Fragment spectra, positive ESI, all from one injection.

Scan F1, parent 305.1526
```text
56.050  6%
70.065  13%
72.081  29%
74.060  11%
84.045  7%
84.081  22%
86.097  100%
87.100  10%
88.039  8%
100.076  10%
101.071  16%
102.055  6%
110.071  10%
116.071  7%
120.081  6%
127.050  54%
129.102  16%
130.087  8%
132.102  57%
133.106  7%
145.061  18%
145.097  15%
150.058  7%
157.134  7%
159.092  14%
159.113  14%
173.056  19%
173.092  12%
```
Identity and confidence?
Candidate ion formulas, none certain: C13H25N2O4S+, score 0.16. Low-mass fragments fit 120.081 C8H10N+, 116.071 C5H10NO2+, 102.055 C4H8NO2+, 101.071 C4H9N2O+, 88.039 C3H6NO2+, 86.097 C5H12N+, 84.081 C5H10N+, 84.045 C4H6NO+, 74.060 C3H8NO+, 72.081 C4H10N+, 70.065 C4H8N+, 56.050 C3H6N+. Observed at 0.8 min.

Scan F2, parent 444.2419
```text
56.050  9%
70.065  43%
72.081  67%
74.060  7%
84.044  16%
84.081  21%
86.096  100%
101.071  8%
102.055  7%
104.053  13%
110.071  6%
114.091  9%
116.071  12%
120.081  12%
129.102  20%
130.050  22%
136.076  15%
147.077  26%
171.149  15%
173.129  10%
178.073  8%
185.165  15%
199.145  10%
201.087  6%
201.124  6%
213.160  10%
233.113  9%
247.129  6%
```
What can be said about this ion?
Low-mass fragments fit 130.050 C5H8NO3+, 120.081 C8H10N+, 116.071 C5H10NO2+, 102.055 C4H8NO2+, 101.071 C4H9N2O+, 86.096 C5H12N+, 84.081 C5H10N+, 84.044 C4H6NO+, 74.060 C3H8NO+, 72.081 C4H10N+, 70.065 C4H8N+, 56.050 C3H6N+. Observed at 1.8 min.

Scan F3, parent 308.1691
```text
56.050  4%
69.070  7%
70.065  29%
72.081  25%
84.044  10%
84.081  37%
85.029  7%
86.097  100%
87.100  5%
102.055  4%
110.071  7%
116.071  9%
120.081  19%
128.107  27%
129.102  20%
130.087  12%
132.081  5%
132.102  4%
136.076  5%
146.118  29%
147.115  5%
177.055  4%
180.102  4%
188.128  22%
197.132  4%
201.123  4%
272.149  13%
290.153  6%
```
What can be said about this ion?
Candidate ion formulas, none certain: C13H26NO7+, score 0.36. Mass differences fit 2 H2O to 272.149, C6H10O5 to 146.118, C6H12O6 to 128.107. Low-mass fragments fit 120.081 C8H10N+, 116.071 C5H10NO2+, 86.097 C5H12N+, 85.029 C4H5O2+, 84.081 C5H10N+, 84.044 C4H6NO+, 72.081 C4H10N+, 70.065 C4H8N+, 69.070 C5H9+. Observed at 2.1 min.

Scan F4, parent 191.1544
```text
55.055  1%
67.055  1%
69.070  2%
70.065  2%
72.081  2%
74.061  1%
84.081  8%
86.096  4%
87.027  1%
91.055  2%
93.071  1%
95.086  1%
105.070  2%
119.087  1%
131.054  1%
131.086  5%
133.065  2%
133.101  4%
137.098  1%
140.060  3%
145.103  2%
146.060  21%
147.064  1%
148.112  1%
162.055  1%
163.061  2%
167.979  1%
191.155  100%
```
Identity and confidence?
Low-mass fragments fit 148.112 C10H14N+, 133.101 C10H13+, 131.086 C10H11+, 105.070 C8H9+, 95.086 C7H11+, 93.071 C7H9+, 91.055 C7H7+, 86.096 C5H12N+, 84.081 C5H10N+, 72.081 C4H10N+, 70.065 C4H8N+, 69.070 C5H9+, 67.055 C5H7+, 55.055 C4H7+. Observed at 1.7 min.

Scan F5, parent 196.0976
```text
70.065  17% = C4H8N+ loss of C6H6O3
72.081  12% = C4H10N+ loss of C6H4O3
84.045  13% = C4H6NO+ loss of C6H8O2
84.081  46% = C5H10N+ loss of C5H4O3
86.097  19%
96.044  20% = C5H6NO+ loss of C5H8O2
110.071  10%
119.049  6% = C8H7O+ loss of C2H7NO2
120.081  47% = C8H10N+ loss of C2H4O3
124.076  6% = C7H10NO+ loss of C3H4O2
126.022  13%
129.102  15%
130.087  9% = C6H12NO2+ loss of C4H2O
134.097  7% = C9H12N+ loss of CH2O3
136.076  39% = C8H10NO+ loss of C2H4O2
137.062  16%
140.034  7% = C6H6NO3+ loss of C4H8
147.113  7%
150.091  6% = C9H12NO+ loss of CH2O2
151.089  10%
152.084  8%
168.102  19% = C9H14NO2+ loss of CO
178.086  9% = C10H12NO2+ loss of H2O
179.084  10%
179.121  7%
180.068  8%
181.060  7%
196.097  100% = C10H14NO3+ (precursor)
```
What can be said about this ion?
Ion formula probably C10H14NO3+. Observed at 0.6 min.
Ranked candidates for C10H13NO3 [M+H]+: Tyrosine methyl ester, COC(=O)C(N)Cc1ccc(O)cc1, p=0.45 | other, p=0.55

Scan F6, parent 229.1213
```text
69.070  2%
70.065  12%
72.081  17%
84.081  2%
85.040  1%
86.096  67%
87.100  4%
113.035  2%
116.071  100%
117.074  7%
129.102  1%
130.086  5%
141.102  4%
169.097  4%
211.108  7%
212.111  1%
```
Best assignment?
Low-mass fragments fit 86.096 C5H12N+, 72.081 C4H10N+, 70.065 C4H8N+. Observed at 1.3 min.

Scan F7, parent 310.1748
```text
70.065  82% = C4H8N+
72.081  41% = C4H10N+
81.034  27% = C5H5O+
84.045  39% = C4H6NO+
84.081  89% = C5H10N+
85.029  19% = C4H5O2+
86.097  52% = C5H12N+
97.029  23% = C5H5O2+
102.055  15% = C4H8NO2+
110.071  19% = C5H8N3+
116.071  19% = C5H10NO2+ loss of C10H14N2O2
120.081  100% = C8H10N+ loss of C7H14N2O4
126.055  16% = C6H8NO2+ loss of C9H16N2O2
128.071  15% = C6H10NO2+ loss of C9H14N2O2
129.103  35% = C6H13N2O+ loss of C9H11NO3
130.087  26% = C6H12NO2+ loss of C9H12N2O2
136.076  82% = C8H10NO+ loss of C7H14N2O3
148.062  16%
165.055  28% = C9H9O3+ loss of C6H15N3O
166.086  24% = C9H12NO2+ loss of C6H12N2O2
177.102  22% = C10H13N2O+ loss of C5H11NO3
182.081  47% = C9H12NO3+ loss of C6H12N2O
213.124  35% = C10H17N2O3+ loss of C5H7NO
226.071  16%
247.108  23% = C13H15N2O3+ loss of C2H9NO
248.129  18% = C14H18NO3+ loss of CH6N2O
264.123  18% = C14H18NO4+ loss of CH6N2
293.119  17%
```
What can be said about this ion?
Tentatively Pro-Pro-Pro, O=C(O)C1CCCN1C(=O)C1CCCN1C(=O)C1CCCN1 or a related isomer (C15H23N3O4, [M+H]+). Observed at 0.6 min.
Ranked candidates for C15H23N3O4 [M+H]+: Pro-Pro-Pro, O=C(O)C1CCCN1C(=O)C1CCCN1C(=O)C1CCCN1, p=0.62 | other, p=0.38

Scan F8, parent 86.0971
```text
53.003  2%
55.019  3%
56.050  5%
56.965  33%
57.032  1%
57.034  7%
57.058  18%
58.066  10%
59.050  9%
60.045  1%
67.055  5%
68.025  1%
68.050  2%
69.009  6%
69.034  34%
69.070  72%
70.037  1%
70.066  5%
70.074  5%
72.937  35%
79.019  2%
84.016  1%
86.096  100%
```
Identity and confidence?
Ion C5H12N+, likely [M+H]+ of C5H11N; structure open. Observed at 1.8 min.

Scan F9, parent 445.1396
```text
70.065  61% = C4H8N+
72.081  59% = C4H10N+
74.060  10% = C3H8NO+
84.044  10% = C4H6NO+
84.081  22% = C5H10N+
86.096  81% = C5H12N+
88.022  7% = C3H6NS+
99.055  8% = C4H7N2O+
101.071  8% = C4H9N2O+
102.055  6% = C4H8NO2+
116.071  13% = C5H10NO2+
129.102  20% = C6H13N2O+
130.087  7% = C6H12NO2+
132.048  7% = C5H10NOS+
142.086  10% = C7H12NO2+
159.059  7% = C6H11N2OS+
173.129  9% = C8H17N2O2+
175.054  8%
177.069  7%
184.097  15% = C9H14NO3+
201.124  17% = C9H17N2O3+
215.139  7% = C10H19N2O3+
217.118  36%
228.134  8% = C8H23NO4P+
229.154  7% = C11H21N2O3+
261.126  21%
347.163  100% = C15H27N2O5S+ loss of H3PO4
348.166  20%
```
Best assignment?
Ion C15H30N2O9PS+, likely [M+H]+ of C15H29N2O9PS; structure open. Observed at 1.6 min.

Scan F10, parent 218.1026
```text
60.045  36% = C2H6NO+ loss of C7H10O4
70.065  5% = C4H8N+ loss of C5H8O5
71.049  14% = C4H7O+ loss of C5H9NO4
72.081  37% = C4H10N+ loss of C5H6O5
74.060  14% = C3H8NO+ loss of C6H8O4
84.045  38% = C4H6NO+ loss of C5H10O4
84.081  13% = C5H10N+ loss of C4H6O5
85.065  4%
86.096  46% = C5H12N+ loss of C4H4O5
90.055  41% = C3H8NO2+ loss of C6H8O3
102.055  28% = C4H8NO2+ loss of C5H8O3
114.066  5%
116.034  7% = C4H6NO3+ loss of C5H10O2
118.086  4% = C5H12NO2+ loss of C4H4O3
120.081  6% = C8H10N+ loss of CH6O5
124.076  4% = C7H10NO+ loss of C2H6O4
129.102  4%
130.050  100% = C5H8NO3+ loss of C4H8O2
130.087  5% = C6H12NO2+ loss of C3H4O3
131.054  7%
132.102  39% = C6H14NO2+ loss of C3H2O3
148.061  64% = C5H10NO4+ loss of C4H6O
149.064  4%
172.097  4% = C8H14NO3+ loss of CH2O2
173.129  27%
184.097  9%
201.124  5%
202.108  13%
```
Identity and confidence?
Tentatively 2-(butanoylamino)pentanedioic acid, CCCC(=O)NC(CCC(=O)O)C(=O)O or a related isomer (C9H15NO5, [M+H]+). Likely class: Carboxylic acids and derivatives. Observed at 0.9 min.
Ranked candidates for C9H15NO5 [M+H]+: 2-(butanoylamino)pentanedioic acid, CCCC(=O)NC(CCC(=O)O)C(=O)O, p=0.32 | other, p=0.68

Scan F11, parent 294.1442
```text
69.070  4%
70.065  15% = C4H8N+
72.081  18% = C4H10N+
83.061  14% = C4H7N2+
84.045  22% = C4H6NO+
84.081  30% = C5H10N+
86.097  100% = C5H12N+
88.039  6% = C3H6NO2+
101.071  3%
102.055  6% = C4H8NO2+ loss of C10H12N2O2
120.081  78% = C8H10N+ loss of C6H10N2O4
121.065  4%
121.084  6%
129.102  20% = C6H13N2O+ loss of C8H7NO3
130.087  11% = C6H12NO2+ loss of C8H8N2O2
136.076  5% = C8H10NO+ loss of C6H10N2O3
147.113  8% = C6H15N2O2+ loss of C8H5NO2
162.091  6% = C10H12NO+ loss of C4H8N2O3
166.086  39% = C9H12NO2+ loss of C5H8N2O2
167.091  3%
177.103  3%
182.081  6% = C9H12NO3+ loss of C5H8N2O
186.091  4%
191.118  9% = C11H15N2O+ loss of C3H5NO3
201.124  6% = C9H17N2O3+ loss of C5H3NO
231.113  22% = C13H15N2O2+ loss of CH5NO2
276.134  20% = C14H18N3O3+ loss of H2O
277.116  15%
```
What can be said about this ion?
Tentatively Gln-Phe, NC(=O)CCC(N)C(=O)NC(Cc1ccccc1)C(=O)O or a related isomer (C14H19N3O4, [M+H]+). Likely class: Carboxylic acids and derivatives. Observed at 1.0 min.
Ranked candidates for C14H19N3O4 [M+H]+: Gln-Phe, NC(=O)CCC(N)C(=O)NC(Cc1ccccc1)C(=O)O, p=0.42 | Phe-Gln, NC(=O)CCC(NC(=O)C(N)Cc1ccccc1)C(=O)O, p=0.03 | other, p=0.55

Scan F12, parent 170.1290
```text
55.055  3% = C4H7+ loss of C4H9N3O
56.965  3%
69.070  3% = C5H9+ loss of C3H7N3O
70.065  6% = C4H8N+ loss of C4H8N2O
72.045  17% = C3H6NO+ loss of C5H10N2
72.081  9% = C4H10N+ loss of C4H6N2O
83.086  5% = C6H11+ loss of C2H5N3O
84.081  10% = C5H10N+ loss of C3H6N2O
86.097  27% = C5H12N+ loss of C3H4N2O
89.071  28% = C3H9N2O+ loss of C5H7N
100.112  64% = C6H14N+ loss of C2H2N2O
101.115  5%
107.086  2%
111.044  4%
123.044  11%
124.047  3%
124.076  11% = C7H10NO+ loss of CH6N2
125.060  7%
126.056  3%
126.092  23% = C7H12NO+ loss of CH4N2
126.128  3%
142.134  16% = C7H16N3+ loss of CO
148.977  6%
151.076  3%
152.069  4%
153.055  3%
154.086  24%
170.129  100% = C8H16N3O+ (precursor)
```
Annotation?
Ion formula probably C8H16N3O+. This spectrum alone may not be enough to confirm it. Observed at 1.3 min.

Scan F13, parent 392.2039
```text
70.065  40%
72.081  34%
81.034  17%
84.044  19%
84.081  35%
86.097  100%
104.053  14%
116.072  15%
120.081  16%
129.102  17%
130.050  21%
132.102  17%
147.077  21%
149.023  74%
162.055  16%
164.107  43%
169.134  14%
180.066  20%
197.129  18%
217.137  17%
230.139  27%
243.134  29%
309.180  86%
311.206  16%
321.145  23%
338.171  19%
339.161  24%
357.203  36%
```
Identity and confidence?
Mass differences fit 3 H2O to 338.171. Low-mass fragments fit 130.050 C5H8NO3+, 120.081 C8H10N+, 116.072 C5H10NO2+, 86.097 C5H12N+, 84.081 C5H10N+, 84.044 C4H6NO+, 72.081 C4H10N+, 70.065 C4H8N+. Observed at 0.8 min.

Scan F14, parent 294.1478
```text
69.070  5% = C5H9+
70.065  23% = C4H8N+
72.081  24% = C4H10N+
83.061  13% = C4H7N2+
84.045  23% = C4H6NO+
84.081  54% = C5H10N+
86.097  100% = C5H12N+
88.039  8% = C3H6NO2+
102.055  5% = C4H8NO2+ loss of C10H12N2O2
110.071  6% = C5H8N3+ loss of C9H12O4
114.066  13% = C4H8N3O+ loss of C10H12O3
116.071  6% = C5H10NO2+ loss of C9H10N2O2
120.081  78% = C8H10N+ loss of C6H10N2O4
121.084  5%
126.055  7% = C6H8NO2+ loss of C8H12N2O2
129.102  27% = C6H13N2O+ loss of C8H7NO3
130.087  17% = C6H12NO2+ loss of C8H8N2O2
132.102  6% = C6H14NO2+ loss of C8H6N2O2
136.076  8% = C8H10NO+ loss of C6H10N2O3
138.055  18% = C7H8NO2+ loss of C7H12N2O2
144.066  6% = C6H10NO3+ loss of C8H10N2O
147.113  12% = C6H15N2O2+ loss of C8H5NO2
166.086  29% = C9H12NO2+ loss of C5H8N2O2
230.140  11%
231.113  20% = C13H15N2O2+ loss of CH5NO2
258.133  10%
276.139  26%
277.116  12% = C14H17N2O4+ loss of NH3
```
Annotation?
Ion formula probably C14H20N3O4+. This scan alone may not settle the call. Observed at 0.7 min.
Ranked candidates for C14H19N3O4 [M+H]+: Phe-Gln, NC(=O)CCC(NC(=O)C(N)Cc1ccccc1)C(=O)O, p=0.22 | other, p=0.78

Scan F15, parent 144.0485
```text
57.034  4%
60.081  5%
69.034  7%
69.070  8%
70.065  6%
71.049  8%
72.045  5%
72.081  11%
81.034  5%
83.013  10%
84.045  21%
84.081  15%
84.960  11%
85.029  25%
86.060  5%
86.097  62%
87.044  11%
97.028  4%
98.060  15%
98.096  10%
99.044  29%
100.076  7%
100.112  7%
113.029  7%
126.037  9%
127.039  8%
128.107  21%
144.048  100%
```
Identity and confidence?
Ion formula probably C6H10NOS+. Some main peaks are unassigned, so the spectrum may be mixed. Observed at 0.6 min.

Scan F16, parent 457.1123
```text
70.065  42% = C4H8N+
72.081  48% = C4H10N+
81.034  15% = C5H5O+
84.045  8% = C4H6NO+
84.081  19% = C5H10N+
86.096  100% = C5H12N+
98.984  7%
99.044  10% = C5H7O2+
110.071  12% = C5H8N3+
116.071  19% = C5H10NO2+
117.055  10% = C5H9O3+
120.081  8% = C8H10N+
129.102  17% = C6H13N2O+
133.061  10% = C4H9N2O3+
136.076  9% = C8H10NO+
171.149  11%
185.165  14%
199.144  9%
199.181  13%
213.160  11%
227.175  9%
231.097  11% = C9H15N2O5+
243.087  30%
261.144  8%
359.135  23% = C17H19N4O5+ loss of H3PO4
439.102  32% = C17H20N4O8P+ loss of H2O
440.105  7%
457.112  10% = C17H22N4O9P+ (precursor)
```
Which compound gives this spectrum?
Tentatively flavin mononucleotide, Cc1cc2nc3c(O)nc(=O)nc-3n(CC(O)C(O)C(O)COP(=O)(O)O)c2cc1C (C17H21N4O9P, [M+H]+). Observed at 1.9 min.
Ranked candidates for C17H21N4O9P [M+H]+: flavin mononucleotide, Cc1cc2nc3c(O)nc(=O)nc-3n(CC(O)C(O)C(O)COP(=O)(O)O)c2cc1C, p=0.55 | Cc1cc2nc3c(=O)[nH]c(=O)nc-3n(CC(O)C(OP(=O)(O)O)C(O)CO)c2cc1C, p=0.11 | Cc1cc2nc3c(=O)[nH]c(=O)nc-3n(CC(O)C(O)C(CO)OP(=O)(O)O)c2cc1C, p=0.07 | Cc1ccc2c(nc3c(=O)[nH]c(=O)nc-3n2CC(O)C(O)C(O)COP(=O)(O)O)c1C, p=0.06 | Cc1cc2nc3c(=O)n(P(=O)(O)O)c(=O)nc-3n(CC(O)C(O)C(O)CO)c2cc1C, p=0.05 | other, p=0.16

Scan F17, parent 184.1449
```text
55.055  1%
72.081  1%
83.086  3% = C6H11+ loss of C3H7N3O
84.081  1%
86.096  1%
100.112  14% = C6H14N+ loss of C3H4N2O
101.115  1%
114.128  55% = C7H16N+ loss of C2H2N2O
115.131  5%
121.101  1%
124.076  2%
138.092  1%
156.150  12% = C8H18N3+ loss of CO
157.153  1%
166.087  1%
184.145  100% = C9H18N3O+ (precursor)
```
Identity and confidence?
Ion C9H18N3O+, likely [M+H]+ of C9H17N3O; structure open. Likely class: Carboxylic acids and derivatives. Observed at 2.1 min.
Ranked candidates for C9H17N3O [M+H]+: CCCCCC1C(=O)N=C(N)N1C (in silico), p=0.16 | other, p=0.84

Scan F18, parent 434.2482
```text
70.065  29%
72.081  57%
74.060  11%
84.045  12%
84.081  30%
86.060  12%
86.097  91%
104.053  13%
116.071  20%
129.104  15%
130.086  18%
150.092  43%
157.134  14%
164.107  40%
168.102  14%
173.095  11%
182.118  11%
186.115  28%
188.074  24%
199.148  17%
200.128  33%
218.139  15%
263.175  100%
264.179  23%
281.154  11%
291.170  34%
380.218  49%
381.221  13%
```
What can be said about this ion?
Mass differences fit 3 H2O to 380.218. Low-mass fragments fit 116.071 C5H10NO2+, 86.097 C5H12N+, 86.060 C4H8NO+, 84.081 C5H10N+, 84.045 C4H6NO+, 74.060 C3H8NO+, 72.081 C4H10N+, 70.065 C4H8N+. Observed at 1.1 min.

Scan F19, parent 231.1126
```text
70.065  4% = C4H8N+ loss of C9H7NO2
72.081  50% = C4H10N+ loss of C9H5NO2
74.024  6% = C2H4NO2+ loss of C11H11N
74.060  5% = C3H8NO+ loss of C10H7NO
84.081  11% = C5H10N+ loss of C8H5NO2
86.096  54%
102.055  4% = C4H8NO2+ loss of C9H7N
120.081  5% = C8H10N+ loss of C5H5NO2
129.102  6%
130.065  17% = C9H8N+ loss of C4H7NO2
132.102  6%
133.101  8% = C10H13+ loss of C3H2N2O2
144.081  7% = C10H10N+ loss of C3H5NO2
145.101  4%
146.060  14% = C9H8NO+ loss of C4H7NO
154.065  7% = C11H8N+ loss of C2H7NO2
158.096  100% = C11H12N+ loss of C2H3NO2
159.100  15%
168.081  18% = C12H10N+ loss of CH5NO2
168.138  17%
173.132  14%
186.149  15%
188.071  31% = C11H10NO2+ loss of C2H5N
189.074  4%
214.086  28% = C13H12NO2+ loss of NH3
215.090  5%
215.143  5%
231.113  15% = C13H15N2O2+ (precursor)
```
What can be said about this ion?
Tentatively Tetrahydroharman-3-carboxylic acid, CC1NC(C(=O)O)Cc2c1[nH]c1ccccc21 (C13H14N2O2, [M+H]+). Observed at 2.0 min.
Ranked candidates for C13H14N2O2 [M+H]+: Tetrahydroharman-3-carboxylic acid, CC1NC(C(=O)O)Cc2c1[nH]c1ccccc21, p=0.61 | CC1c2c([nH]c3ccccc23)CNC1C(=O)O, p=0.03 | other, p=0.36

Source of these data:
Species: Mus musculus
Mass spectrometer: Q-Exactive
Preparation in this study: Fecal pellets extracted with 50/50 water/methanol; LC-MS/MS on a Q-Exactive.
Extract: 50/50 water/methanol
Material: feces
Genotype: LDLR knockout
Medium: high-fat diet
Data set: Mouse Fecal Metabolites
Tags: Mouse, Fecal, Feces
